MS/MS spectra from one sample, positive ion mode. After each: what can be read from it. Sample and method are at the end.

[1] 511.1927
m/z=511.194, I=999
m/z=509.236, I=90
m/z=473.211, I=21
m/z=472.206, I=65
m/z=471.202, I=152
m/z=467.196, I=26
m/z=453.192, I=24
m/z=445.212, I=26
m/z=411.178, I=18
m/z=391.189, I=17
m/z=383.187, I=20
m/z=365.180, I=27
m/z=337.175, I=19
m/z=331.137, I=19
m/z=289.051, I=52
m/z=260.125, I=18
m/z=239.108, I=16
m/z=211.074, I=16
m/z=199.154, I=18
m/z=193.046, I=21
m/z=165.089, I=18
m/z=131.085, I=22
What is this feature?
Tentative composition C26H32NaO9+. Confidence 0.60. Retention time: 4.3 min.
Annotated peaks: 131.085 C10H11+; 193.046 C8H10NaO4+; 211.074 C14H11O2+; 331.137 C15H23O8+; 391.189 C25H27O4+; 471.202 C26H31O8+; 511.194 precursor

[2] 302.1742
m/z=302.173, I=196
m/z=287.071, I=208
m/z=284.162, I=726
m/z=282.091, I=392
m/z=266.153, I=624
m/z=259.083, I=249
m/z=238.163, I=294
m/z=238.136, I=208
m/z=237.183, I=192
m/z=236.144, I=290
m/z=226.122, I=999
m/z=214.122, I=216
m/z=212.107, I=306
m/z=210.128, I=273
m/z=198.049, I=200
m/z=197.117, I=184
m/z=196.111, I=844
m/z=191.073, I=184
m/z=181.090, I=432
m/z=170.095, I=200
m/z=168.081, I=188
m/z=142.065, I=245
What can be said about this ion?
Likely formula C18H23NO3 ([M+H]+, ion C18H24NO3+). Confidence 0.76. Retention time: 4.4 min.
Annotated peaks: 142.065 C10H8N+; 170.095 C12H12N+; 196.111 C14H14N+; 197.117 C11H17O3+; 214.122 C14H16NO+; 226.122 C15H16NO+; 266.153 C18H20NO+; 284.162 C18H22NO2+; 302.173 precursor

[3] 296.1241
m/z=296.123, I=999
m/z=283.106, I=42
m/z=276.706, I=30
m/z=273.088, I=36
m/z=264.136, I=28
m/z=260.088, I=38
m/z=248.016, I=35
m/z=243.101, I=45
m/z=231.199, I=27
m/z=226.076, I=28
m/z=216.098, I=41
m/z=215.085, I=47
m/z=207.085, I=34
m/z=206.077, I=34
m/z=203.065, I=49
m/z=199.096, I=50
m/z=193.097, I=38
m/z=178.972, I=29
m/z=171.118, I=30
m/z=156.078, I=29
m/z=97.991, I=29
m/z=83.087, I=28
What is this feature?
Tentative composition C16H19NNaO3+. Another ion of the same compound would help confirm this. Retention time: 4.4 min.

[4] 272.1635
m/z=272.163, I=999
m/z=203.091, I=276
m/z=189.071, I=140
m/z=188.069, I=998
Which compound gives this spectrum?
Likely formula C17H21NO2 ([M+H]+, ion C17H22NO2+). Confidence 0.89. Retention time: 4.3 min.
Chance of each structure for C17H21NO2 [M+H]+: COc1cccc2c(=O)cc(CCC=C(C)C)n(C)c12 (in silico), p=19%; none of these, p=81%
Annotated peaks: 188.069 C11H10NO2+; 272.163 precursor

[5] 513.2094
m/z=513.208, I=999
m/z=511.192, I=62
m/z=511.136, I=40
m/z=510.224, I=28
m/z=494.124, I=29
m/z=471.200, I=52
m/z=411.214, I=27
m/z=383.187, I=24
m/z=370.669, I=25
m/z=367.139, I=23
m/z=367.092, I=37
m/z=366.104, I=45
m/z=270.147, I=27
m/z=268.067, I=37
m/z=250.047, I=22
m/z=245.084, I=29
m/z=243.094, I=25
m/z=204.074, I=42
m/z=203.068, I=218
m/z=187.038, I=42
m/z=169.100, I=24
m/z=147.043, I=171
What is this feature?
Tentative composition C26H34NaO9+. A better scan would help confirm this. Confidence 0.84. Retention time: 4.4 min.
Chance of each structure for C26H34O9 [M+Na]+: Bryophyllin B, CC(=O)OC1CC(O)CC2(O)CCC3C4C(CC5(C)C(c6ccc(=O)oc6)CCC35O)OC(O)C142, p=10%; none of these, p=90%
Annotated peaks: 147.043 C9H7O2+; 169.100 C13H13+; 187.038 C11H7O3+; 203.068 C12H11O3+; 245.084 C7H17O9+; 471.200 C26H31O8+; 513.208 precursor

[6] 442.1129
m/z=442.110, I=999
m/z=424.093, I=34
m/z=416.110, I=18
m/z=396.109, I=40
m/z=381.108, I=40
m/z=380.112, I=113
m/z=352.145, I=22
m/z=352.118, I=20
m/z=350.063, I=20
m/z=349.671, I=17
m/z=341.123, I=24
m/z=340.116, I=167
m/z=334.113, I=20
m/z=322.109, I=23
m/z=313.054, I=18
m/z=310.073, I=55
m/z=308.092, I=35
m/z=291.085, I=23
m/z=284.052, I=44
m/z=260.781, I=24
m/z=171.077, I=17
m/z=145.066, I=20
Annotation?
No annotation. Retention time: 4.4 min.

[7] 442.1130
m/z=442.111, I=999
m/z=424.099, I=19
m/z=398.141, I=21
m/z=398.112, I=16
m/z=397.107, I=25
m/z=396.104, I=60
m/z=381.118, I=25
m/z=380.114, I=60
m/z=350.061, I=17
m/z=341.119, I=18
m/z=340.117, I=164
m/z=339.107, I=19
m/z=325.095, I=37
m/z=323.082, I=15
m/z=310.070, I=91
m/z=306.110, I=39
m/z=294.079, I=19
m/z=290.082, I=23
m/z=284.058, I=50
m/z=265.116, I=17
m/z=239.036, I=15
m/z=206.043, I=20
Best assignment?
Formula candidates: C14H24N3O11S+, score 0.29. Neutral losses: H2O to 424.099, CH2O2 to 396.104, C5H8O4 to 310.070. Retention time: 4.3 min.

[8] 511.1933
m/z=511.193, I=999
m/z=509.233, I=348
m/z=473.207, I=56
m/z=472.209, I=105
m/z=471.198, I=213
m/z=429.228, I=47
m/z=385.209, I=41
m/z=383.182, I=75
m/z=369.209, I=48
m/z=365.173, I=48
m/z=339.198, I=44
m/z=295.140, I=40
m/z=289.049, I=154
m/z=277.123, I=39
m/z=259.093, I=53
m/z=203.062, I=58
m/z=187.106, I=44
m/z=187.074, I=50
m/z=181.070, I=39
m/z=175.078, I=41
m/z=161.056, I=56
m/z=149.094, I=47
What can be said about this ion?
The ion is C26H32NaO9+. Another ion of the same compound would help confirm this. Retention time: 4.3 min.

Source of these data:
Organism or sample type: Citrus sinensis
Mass spectrometer: maXis 4G
Preparation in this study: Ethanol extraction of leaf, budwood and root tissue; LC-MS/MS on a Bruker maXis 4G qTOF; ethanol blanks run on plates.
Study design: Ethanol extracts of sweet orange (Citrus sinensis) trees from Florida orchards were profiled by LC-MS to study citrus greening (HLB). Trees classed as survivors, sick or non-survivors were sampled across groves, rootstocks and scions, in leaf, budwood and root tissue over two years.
Run details: material: Budwood; extract: ethanol; strain: Valencia scion; genotype: rootstock Swingle; disease rating: 3; setting: orchard grove
Dataset: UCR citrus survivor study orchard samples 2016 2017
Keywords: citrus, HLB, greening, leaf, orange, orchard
